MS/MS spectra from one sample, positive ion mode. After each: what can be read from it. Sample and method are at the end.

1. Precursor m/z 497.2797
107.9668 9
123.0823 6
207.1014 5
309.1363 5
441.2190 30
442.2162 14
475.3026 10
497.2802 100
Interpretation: Mass differences fit C4H8 to 441.2190. Ion C24H41N4O5S+, likely [M+H]+ of C24H40N4O5S; structure open. This scan alone may not settle the call. Confidence 0.72. Retention 5.6 min.
Candidates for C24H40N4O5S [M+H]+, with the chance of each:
  0.37 Cc1c(C)c(S(=O)(=O)NC(N)=NCCCC(N)C(=O)OC(C)(C)C)c(C)c2c1OC(C)(C)CC2
  0.04 Cc1c(C)c(S(=O)(=O)NC(N)=NCCCCNC(=O)OC(C)(C)C)c(C)c2c1OC(C)(C)CC2
  0.59 other

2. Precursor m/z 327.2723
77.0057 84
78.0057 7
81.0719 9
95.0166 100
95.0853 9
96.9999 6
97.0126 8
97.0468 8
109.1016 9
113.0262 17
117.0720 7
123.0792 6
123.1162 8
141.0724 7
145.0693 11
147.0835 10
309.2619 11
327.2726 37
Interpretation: Mass differences fit H2O to 309.2619. By mass alone: 109.1016 C8H13+. No confident formula. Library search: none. Retention 5.2 min.

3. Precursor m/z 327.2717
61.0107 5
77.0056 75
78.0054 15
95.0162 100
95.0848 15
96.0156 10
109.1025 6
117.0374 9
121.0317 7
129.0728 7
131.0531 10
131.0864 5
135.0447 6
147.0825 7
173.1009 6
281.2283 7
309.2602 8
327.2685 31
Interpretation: By mass alone: 131.0864 C10H11+, 109.1025 C8H13+. No confident formula. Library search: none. Retention 5.2 min.

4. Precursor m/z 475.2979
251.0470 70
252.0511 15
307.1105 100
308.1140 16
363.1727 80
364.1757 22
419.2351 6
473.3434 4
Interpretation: Ion C28H44O4P+, likely [M+H]+ of C28H43O4P; structure open. Class: Organic phosphoric acids and derivatives. Confidence 0.89. Retention 5.7 min.
Candidates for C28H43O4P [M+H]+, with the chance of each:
  0.30 bis(2,4-ditert-butylphenyl) hydrogen phosphate, CC(C)(C)c1ccc(OP(=O)(O)Oc2ccc(C(C)(C)C)cc2C(C)(C)C)c(C(C)(C)C)c1
  0.07 bis(2,6-ditert-butylphenyl) hydrogen phosphate, CC(C)(C)c1cccc(C(C)(C)C)c1OP(=O)(O)Oc1c(C(C)(C)C)cccc1C(C)(C)C
  0.04 CC(C)(C)CC(C)(C)c1ccc(OP(=O)(O)Oc2ccc(C(C)(C)CC(C)(C)C)cc2)cc1
  0.03 bis(3,5-ditert-butylphenyl) hydrogen phosphate, CC(C)(C)c1cc(OP(=O)(O)Oc2cc(C(C)(C)C)cc(C(C)(C)C)c2)cc(C(C)(C)C)c1
  0.56 other

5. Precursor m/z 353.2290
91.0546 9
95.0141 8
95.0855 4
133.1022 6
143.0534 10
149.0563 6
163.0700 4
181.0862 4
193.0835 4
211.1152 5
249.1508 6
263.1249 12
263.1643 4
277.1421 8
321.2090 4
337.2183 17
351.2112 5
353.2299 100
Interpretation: By mass alone: 133.1022 C10H13+, 95.0855 C7H11+, 95.0141 C5H3O2+, 91.0546 C7H7+. No confident formula. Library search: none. Retention 4.0 min.

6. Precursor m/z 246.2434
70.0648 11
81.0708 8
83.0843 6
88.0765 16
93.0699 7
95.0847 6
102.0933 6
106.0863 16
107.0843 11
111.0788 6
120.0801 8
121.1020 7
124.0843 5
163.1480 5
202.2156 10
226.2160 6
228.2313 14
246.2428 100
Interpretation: Tentative composition C14H32NO2+. Confidence 0.84. Retention 3.7 min.
Candidates, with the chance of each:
  0.30 Myristic acid, CCCCCCCCCCCCCC(=O)O as [M+NH4]+
  0.06 2-[decyl(2-hydroxyethyl)amino]ethanol, CCCCCCCCCCN(CCO)CCO as [M+H]+
  0.64 other

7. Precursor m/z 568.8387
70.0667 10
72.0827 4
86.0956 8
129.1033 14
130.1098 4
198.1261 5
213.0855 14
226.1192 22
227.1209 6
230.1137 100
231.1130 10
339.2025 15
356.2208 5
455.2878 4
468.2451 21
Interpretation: By mass alone: 129.1033 C6H13N2O+, 86.0956 C5H12N+. No confident formula. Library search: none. Retention 2.9 min.

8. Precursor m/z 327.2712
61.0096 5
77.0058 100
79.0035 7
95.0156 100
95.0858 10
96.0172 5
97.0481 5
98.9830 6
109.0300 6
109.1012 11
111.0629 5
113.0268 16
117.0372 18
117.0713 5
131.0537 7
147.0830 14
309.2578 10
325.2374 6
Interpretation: By mass alone: 109.1012 C8H13+, 109.0300 C6H5O2+, 95.0858 C7H11+. No confident formula. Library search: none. Retention 5.3 min.

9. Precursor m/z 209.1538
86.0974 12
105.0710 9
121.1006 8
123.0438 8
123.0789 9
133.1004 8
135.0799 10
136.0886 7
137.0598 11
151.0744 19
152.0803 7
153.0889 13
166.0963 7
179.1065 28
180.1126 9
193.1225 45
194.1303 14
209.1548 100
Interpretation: By mass alone: 105.0710 C8H9+, 86.0974 C5H12N+. No confident formula. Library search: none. Retention 4.2 min.

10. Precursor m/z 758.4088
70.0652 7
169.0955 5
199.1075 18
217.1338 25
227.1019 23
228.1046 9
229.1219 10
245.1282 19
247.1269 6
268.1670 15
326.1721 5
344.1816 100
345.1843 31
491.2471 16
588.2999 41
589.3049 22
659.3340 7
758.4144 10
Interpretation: Ion C37H56N7O10+, likely [M+H]+ of C37H55N7O10; structure open. Class: Carboxylic acids and derivatives. Confidence 0.86. Retention 3.1 min.
Candidates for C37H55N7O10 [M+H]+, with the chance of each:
  0.22 CC(NC(=O)C(N)C(C)C)C(=O)N1CCCC1C(=O)NC(Cc1ccccc1)C(=O)N1CCCC1C(=O)NC(CCC(=O)O)C(=O)NC(C(=O)O)C(C)C (in silico)
  0.78 other

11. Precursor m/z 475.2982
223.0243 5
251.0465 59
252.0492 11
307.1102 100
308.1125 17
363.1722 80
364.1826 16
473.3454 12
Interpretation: Ion C28H44O4P+, likely [M+H]+ of C28H43O4P; structure open. Class: Organic phosphoric acids and derivatives. Confidence 0.89. Retention 5.6 min.
Candidates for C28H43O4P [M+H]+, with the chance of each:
  0.30 bis(2,4-ditert-butylphenyl) hydrogen phosphate, CC(C)(C)c1ccc(OP(=O)(O)Oc2ccc(C(C)(C)C)cc2C(C)(C)C)c(C(C)(C)C)c1
  0.07 bis(2,6-ditert-butylphenyl) hydrogen phosphate, CC(C)(C)c1cccc(C(C)(C)C)c1OP(=O)(O)Oc1c(C(C)(C)C)cccc1C(C)(C)C
  0.04 CC(C)(C)CC(C)(C)c1ccc(OP(=O)(O)Oc2ccc(C(C)(C)CC(C)(C)C)cc2)cc1
  0.03 bis(3,5-ditert-butylphenyl) hydrogen phosphate, CC(C)(C)c1cc(OP(=O)(O)Oc2cc(C(C)(C)C)cc(C(C)(C)C)c2)cc(C(C)(C)C)c1
  0.56 other

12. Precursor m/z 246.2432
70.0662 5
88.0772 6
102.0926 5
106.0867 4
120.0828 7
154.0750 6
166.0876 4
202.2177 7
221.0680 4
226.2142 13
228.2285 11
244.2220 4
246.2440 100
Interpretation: Tentative composition C14H32NO2+. Retention 3.8 min.

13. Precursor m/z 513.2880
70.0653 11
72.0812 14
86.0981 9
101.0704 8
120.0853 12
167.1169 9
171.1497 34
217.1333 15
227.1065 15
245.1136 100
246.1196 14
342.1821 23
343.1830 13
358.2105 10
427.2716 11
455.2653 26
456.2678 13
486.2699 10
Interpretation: By mass alone: 101.0704 C4H9N2O+, 72.0812 C4H10N+, 70.0653 C4H8N+. No confident formula. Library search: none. Retention 3.2 min.

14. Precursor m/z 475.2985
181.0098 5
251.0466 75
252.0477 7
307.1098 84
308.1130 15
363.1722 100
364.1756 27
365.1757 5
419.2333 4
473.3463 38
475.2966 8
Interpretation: Ion C28H44O4P+, likely [M+H]+ of C28H43O4P; structure open. Class: Organic phosphoric acids and derivatives. Confidence 0.89. Retention 5.6 min.
Candidates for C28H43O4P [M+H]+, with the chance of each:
  0.30 bis(2,4-ditert-butylphenyl) hydrogen phosphate, CC(C)(C)c1ccc(OP(=O)(O)Oc2ccc(C(C)(C)C)cc2C(C)(C)C)c(C(C)(C)C)c1
  0.07 bis(2,6-ditert-butylphenyl) hydrogen phosphate, CC(C)(C)c1cccc(C(C)(C)C)c1OP(=O)(O)Oc1c(C(C)(C)C)cccc1C(C)(C)C
  0.04 CC(C)(C)CC(C)(C)c1ccc(OP(=O)(O)Oc2ccc(C(C)(C)CC(C)(C)C)cc2)cc1
  0.03 bis(3,5-ditert-butylphenyl) hydrogen phosphate, CC(C)(C)c1cc(OP(=O)(O)Oc2cc(C(C)(C)C)cc(C(C)(C)C)c2)cc(C(C)(C)C)c1
  0.56 other

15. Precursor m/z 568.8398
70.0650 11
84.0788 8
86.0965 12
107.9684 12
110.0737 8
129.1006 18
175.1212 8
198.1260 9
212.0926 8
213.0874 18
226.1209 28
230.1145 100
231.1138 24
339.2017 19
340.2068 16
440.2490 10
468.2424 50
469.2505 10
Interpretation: By mass alone: 86.0965 C5H12N+, 70.0650 C4H8N+. No confident formula. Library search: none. Retention 2.9 min.

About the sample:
Mass spectrometer: impact HD
Run type: blank
Study: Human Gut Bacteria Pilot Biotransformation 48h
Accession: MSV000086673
